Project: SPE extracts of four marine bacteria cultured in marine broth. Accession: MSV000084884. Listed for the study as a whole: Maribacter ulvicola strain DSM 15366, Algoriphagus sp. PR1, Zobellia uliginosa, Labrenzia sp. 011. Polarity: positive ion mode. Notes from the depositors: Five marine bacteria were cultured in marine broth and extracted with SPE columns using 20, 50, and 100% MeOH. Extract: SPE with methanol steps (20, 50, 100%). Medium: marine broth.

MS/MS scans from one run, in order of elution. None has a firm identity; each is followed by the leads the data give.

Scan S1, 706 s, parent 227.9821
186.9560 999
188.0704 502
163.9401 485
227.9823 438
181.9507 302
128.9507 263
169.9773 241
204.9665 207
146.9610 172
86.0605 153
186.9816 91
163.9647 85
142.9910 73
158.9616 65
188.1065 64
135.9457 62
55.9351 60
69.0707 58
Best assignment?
Reads as inorganic or metal-containing ion. (p = 0.65)

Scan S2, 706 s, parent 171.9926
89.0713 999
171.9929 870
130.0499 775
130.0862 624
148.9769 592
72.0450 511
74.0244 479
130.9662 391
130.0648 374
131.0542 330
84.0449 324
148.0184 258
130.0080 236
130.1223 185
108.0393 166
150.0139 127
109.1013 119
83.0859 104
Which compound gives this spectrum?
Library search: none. No formula scored well. Small ions: 74.0244 C2H4NO2+.

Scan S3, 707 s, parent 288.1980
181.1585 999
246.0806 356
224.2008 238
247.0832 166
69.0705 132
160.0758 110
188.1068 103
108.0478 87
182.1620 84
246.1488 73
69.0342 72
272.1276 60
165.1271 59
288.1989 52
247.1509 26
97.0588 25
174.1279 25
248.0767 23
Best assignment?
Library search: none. No formula scored well. Small ions: 69.0705 C5H9+, 69.0342 C4H5O+.

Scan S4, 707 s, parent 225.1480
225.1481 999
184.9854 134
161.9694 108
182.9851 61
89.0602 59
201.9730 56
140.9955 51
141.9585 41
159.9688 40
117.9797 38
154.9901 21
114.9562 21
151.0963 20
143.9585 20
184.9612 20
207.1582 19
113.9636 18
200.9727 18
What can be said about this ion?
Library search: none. No formula scored well. Small ions: 89.0602 C4H9O2+.

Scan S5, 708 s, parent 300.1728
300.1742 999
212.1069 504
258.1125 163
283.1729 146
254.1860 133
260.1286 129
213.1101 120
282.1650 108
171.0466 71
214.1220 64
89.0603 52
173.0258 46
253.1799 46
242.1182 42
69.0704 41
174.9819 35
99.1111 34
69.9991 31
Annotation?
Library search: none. No formula scored well. Small ions: 89.0603 C4H9O2+, 69.0704 C5H9+.

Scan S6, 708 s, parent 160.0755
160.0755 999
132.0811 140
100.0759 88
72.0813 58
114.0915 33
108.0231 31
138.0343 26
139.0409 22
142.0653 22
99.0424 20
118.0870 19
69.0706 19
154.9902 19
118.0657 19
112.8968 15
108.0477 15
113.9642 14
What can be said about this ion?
The ion is C10H10NO+.

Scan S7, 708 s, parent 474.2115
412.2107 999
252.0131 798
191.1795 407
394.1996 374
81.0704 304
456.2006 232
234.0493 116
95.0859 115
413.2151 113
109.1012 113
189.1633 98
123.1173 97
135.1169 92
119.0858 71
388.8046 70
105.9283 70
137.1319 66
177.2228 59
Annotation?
Likely formula C25H31NO8 ([M+H]+, ion C25H32NO8+). Likely class: Naphthopyrans. (p = 0.84).
Peak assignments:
  81.0704: C6H9+
  95.0859: C7H11+
  109.1012: C8H13+
  119.0858: C9H11+
  123.1173: C9H15+
  135.1169: C10H15+
  137.1319: C10H17+
  189.1633: C14H21+
  191.1795: C14H23+
  252.0131: C10H6NO7+
  394.1996: C24H28NO4+
  412.2107: C24H30NO5+
  456.2006: C25H30NO7+

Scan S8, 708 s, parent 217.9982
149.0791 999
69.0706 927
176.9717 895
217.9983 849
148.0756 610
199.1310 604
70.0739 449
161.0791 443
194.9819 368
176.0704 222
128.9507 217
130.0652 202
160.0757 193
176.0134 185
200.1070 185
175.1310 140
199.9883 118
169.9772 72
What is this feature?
Reads as inorganic or metal-containing ion. This scan alone may not settle the call. (p = 0.78)

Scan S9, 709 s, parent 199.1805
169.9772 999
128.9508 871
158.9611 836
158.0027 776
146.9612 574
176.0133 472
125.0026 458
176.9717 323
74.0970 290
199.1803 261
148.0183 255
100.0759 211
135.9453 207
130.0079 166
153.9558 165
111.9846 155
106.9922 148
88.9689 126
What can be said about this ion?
Ion formula probably C11H23N2O+. This spectrum alone may not be enough to confirm it. Some main peaks are unassigned, so the spectrum may be mixed.

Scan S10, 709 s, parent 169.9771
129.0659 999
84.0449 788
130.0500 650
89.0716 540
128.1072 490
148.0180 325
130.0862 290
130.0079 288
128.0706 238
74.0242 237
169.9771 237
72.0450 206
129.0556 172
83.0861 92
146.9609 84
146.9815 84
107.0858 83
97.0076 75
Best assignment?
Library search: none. No formula scored well. Small ions: 74.0242 C2H4NO2+.

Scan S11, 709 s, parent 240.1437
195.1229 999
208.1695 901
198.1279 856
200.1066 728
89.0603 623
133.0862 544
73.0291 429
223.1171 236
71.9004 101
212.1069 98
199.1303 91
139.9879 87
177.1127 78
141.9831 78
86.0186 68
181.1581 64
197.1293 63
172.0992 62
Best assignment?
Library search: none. No formula scored well. Losses from the precursor: NH3 to 223.1171, CH3NO to 195.1229. Small ions: 133.0862 C6H13O3+, 89.0603 C4H9O2+.

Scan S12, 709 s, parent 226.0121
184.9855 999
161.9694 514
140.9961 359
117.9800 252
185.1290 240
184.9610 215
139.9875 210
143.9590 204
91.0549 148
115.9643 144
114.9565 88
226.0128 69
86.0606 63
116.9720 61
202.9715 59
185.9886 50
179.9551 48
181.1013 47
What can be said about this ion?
Reads as inorganic or metal-containing ion. (p = 0.80)

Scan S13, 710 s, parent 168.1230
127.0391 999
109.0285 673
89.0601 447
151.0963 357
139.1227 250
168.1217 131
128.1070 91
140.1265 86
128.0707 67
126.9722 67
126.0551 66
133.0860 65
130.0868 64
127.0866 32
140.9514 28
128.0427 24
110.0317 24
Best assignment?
Likely formula C6H14O4 ([M+NH4]+, ion C6H18NO4+). Some main peaks are unassigned, so the spectrum may be mixed.

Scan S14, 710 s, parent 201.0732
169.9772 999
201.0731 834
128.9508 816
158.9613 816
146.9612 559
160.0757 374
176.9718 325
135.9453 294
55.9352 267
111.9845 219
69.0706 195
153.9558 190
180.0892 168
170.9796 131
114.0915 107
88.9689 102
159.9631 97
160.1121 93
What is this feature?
Reads as inorganic or metal-containing ion. (p = 0.80)

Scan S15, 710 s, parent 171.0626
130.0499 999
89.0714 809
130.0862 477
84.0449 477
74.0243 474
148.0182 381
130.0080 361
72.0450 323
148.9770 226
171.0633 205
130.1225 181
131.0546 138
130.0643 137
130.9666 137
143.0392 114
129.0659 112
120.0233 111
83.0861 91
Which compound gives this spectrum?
Ion formula probably C6H12NaO4+. This spectrum alone may not be enough to confirm it. Some main peaks are unassigned, so the spectrum may be mixed.
